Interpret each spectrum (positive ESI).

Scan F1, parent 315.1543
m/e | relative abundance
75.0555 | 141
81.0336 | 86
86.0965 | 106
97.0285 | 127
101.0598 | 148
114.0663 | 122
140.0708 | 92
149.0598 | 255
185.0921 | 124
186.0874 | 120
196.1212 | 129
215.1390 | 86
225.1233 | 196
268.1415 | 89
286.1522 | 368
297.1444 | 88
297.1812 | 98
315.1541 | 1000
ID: Tentative composition C14H23N2O6+. This scan alone may not settle the call. Elutes at 0.7 min.
Assigned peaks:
315.1541 precursor
297.1444 C14H21N2O5+ loss of H2O
286.1522 C13H22N2O5+•
268.1415 C13H20N2O4+•
225.1233 C11H17N2O3+ loss of C3H6O3
215.1390 C10H19N2O3+ loss of C4H4O3
196.1212 C10H16N2O2+•
185.0921 C8H13N2O3+ loss of C6H10O3
149.0598 C9H9O2+ loss of C5H14N2O4
140.0708 C7H10NO2+ loss of C7H13NO4
101.0598 C5H9O2+
97.0285 C5H5O2+
86.0965 C5H12N+
81.0336 C5H5O+
75.0555 C2H7N2O+

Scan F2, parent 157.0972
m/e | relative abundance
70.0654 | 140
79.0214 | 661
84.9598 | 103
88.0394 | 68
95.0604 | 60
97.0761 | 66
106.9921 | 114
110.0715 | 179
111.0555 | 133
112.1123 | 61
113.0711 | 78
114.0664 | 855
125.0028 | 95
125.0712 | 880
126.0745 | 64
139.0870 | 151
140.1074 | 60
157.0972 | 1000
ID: Likely formula C7H12N2O2 ([M+H]+, ion C7H13N2O2+). Elutes at 0.3 min.

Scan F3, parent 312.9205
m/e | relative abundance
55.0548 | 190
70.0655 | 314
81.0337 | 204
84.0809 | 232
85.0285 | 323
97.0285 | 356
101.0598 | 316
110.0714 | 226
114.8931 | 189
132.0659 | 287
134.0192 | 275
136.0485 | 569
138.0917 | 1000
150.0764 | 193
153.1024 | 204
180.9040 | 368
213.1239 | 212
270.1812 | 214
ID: By mass alone: 110.0714 C5H8N3+, 101.0598 C5H9O2+, 97.0285 C5H5O2+, 85.0285 C4H5O2+, 84.0809 C5H10N+, 81.0337 C5H5O+, 70.0655 C4H8N+, 55.0548 C4H7+. Often a marker: 110.0714 (histidine immonium), 84.0809 (lysine or pipecolate immonium), 70.0655 (proline immonium); isomers are possible. Elutes at 0.2 min.

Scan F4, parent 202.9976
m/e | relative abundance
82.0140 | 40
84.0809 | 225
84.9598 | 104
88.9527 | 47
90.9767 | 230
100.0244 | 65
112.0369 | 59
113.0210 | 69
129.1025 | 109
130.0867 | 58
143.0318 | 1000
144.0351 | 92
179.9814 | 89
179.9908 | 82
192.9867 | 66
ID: Unassigned. Elutes at 0.2 min.

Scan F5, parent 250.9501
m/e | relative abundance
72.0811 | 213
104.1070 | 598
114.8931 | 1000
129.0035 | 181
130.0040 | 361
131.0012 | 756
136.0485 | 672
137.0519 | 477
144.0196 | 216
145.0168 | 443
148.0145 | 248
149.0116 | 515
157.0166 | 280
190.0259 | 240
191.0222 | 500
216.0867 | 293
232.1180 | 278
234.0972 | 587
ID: Unassigned. Elutes at 0.2 min.

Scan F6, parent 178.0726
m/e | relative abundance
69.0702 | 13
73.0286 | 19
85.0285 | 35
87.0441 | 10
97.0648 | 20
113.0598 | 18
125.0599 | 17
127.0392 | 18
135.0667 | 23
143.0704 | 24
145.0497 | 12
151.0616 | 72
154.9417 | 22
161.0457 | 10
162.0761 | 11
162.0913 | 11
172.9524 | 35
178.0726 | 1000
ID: Mass differences fit NH3 to 161.0457, HCN to 151.0616, HNCO to 135.0667. By mass alone: 162.0761 C6H12NO4+, 161.0457 C7H5N4O+, 151.0616 C6H7N4O+, 145.0497 C6H9O4+, 135.0667 C6H7N4+, 125.0599 C7H9O2+, 113.0598 C6H9O2+, 97.0648 C6H9O+, 87.0441 C4H7O2+, 85.0285 C4H5O2+, 73.0286 C3H5O2+, 69.0702 C5H9+. Elutes at 0.4 min.

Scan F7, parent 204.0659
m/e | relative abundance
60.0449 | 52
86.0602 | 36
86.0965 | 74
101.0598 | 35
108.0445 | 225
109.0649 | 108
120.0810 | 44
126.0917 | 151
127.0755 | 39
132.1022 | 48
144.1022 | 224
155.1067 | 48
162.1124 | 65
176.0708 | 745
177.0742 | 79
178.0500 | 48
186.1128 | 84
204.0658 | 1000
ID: Mass differences fit CO to 176.0708. By mass alone: 127.0755 C7H11O2+, 126.0917 C7H12NO+, 109.0649 C7H9O+, 108.0445 C6H6NO+. Ranked ion formulas (unconfirmed): C11H10NO3+ (49% of fragment height). Elutes at 0.7 min.

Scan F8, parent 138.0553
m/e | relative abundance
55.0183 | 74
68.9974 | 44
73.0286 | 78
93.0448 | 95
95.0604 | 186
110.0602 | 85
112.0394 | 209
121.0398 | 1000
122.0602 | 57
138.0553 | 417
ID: Tentative composition C7H8NO2+. Elutes at 0.3 min.

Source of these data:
Organism: Homo sapiens
Instrument: Q Exactive
Study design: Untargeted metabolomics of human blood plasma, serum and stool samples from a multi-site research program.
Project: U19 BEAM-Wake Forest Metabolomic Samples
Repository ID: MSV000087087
